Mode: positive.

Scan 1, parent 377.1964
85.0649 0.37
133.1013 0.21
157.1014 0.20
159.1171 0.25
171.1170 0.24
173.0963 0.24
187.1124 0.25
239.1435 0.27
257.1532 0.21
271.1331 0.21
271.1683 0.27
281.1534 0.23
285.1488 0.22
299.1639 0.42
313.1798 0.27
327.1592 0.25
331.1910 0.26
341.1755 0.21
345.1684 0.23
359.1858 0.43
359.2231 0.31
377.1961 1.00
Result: C21H29O6+; most likely C21H28O6 as [M+H]+. No structure assigned. RT 495 s.
Peak formulas, by exact mass: 377.1961 C21H29O6+ (precursor); 359.1858 C21H27O5+ loss of H2O; 341.1755 C21H25O4+ loss of 2 H2O; 331.1910 C20H27O4+ loss of CH2O2; 327.1592 C20H23O4+ loss of CH6O2; 313.1798 C20H25O3+ loss of CH2O2 + H2O; 299.1639 C19H23O3+ loss of C2H6O3; 285.1488 C18H21O3+ loss of C3H8O3; 281.1534 C19H21O2+ loss of C2H8O4; 271.1331 C17H19O3+; 257.1532 C17H21O2+; 239.1435 C17H19O+; 187.1124 C13H15O+; 173.0963 C12H13O+; 171.1170 C13H15+; 159.1171 C12H15+; 157.1014 C12H13+; 133.1013 C10H13+; 85.0649 C5H9O+
Structure candidates for C21H28O6 [M+H]+, most likely first: 12alpha-Hydroxy-13,18-dehydroparain, C=C1C(O)C(O)C2C3(C)C(=O)C(OC)=CC(C)C3CC3OC(=O)CC1C32C (13%); picrasin B, COC1=C(C)C2CC(=O)OC3CC4C(C)CC(O)C(=O)C4(C)C(C1=O)C32C (11%); none of these (76%)

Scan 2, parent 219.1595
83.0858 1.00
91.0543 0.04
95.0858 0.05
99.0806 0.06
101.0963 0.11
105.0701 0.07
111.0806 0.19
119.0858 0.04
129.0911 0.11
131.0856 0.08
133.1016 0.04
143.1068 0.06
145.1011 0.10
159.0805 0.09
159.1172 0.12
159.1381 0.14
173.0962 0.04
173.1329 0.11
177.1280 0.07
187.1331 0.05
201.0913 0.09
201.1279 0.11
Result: C11H23O4+; most likely C11H22O4 as [M+H]+. No structure assigned. RT 497 s.
Peak formulas, by exact mass: 187.1331 C10H19O3+ loss of CH4O; 159.1381 C9H19O2+ loss of C2H4O2; 143.1068 C8H15O2+ loss of C3H8O2; 133.1016 C10H13+ loss of CH10O4; 131.0856 C10H11+ loss of CH12O4; 129.0911 C7H13O2+ loss of C4H10O2; 119.0858 C9H11+; 111.0806 C7H11O+; 105.0701 C8H9+; 101.0963 C6H13O+; 99.0806 C6H11O+; 95.0858 C7H11+; 91.0543 C7H7+; 83.0858 C6H11+

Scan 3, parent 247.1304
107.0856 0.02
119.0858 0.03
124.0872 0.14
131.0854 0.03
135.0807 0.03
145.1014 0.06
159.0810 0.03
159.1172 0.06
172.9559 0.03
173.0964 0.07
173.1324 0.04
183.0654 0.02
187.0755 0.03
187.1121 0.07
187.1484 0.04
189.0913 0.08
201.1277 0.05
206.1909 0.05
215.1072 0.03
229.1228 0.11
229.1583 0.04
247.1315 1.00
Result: Tentative composition C13H20NaO3+. RT 506 s.

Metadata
Source given for the study: environmental samples
Instrument: Q-Exactive
Preparation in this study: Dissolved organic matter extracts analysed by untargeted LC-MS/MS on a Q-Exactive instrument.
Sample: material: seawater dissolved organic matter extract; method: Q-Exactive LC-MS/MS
Data set: DOM Scripps Pier - 02162016
Keywords: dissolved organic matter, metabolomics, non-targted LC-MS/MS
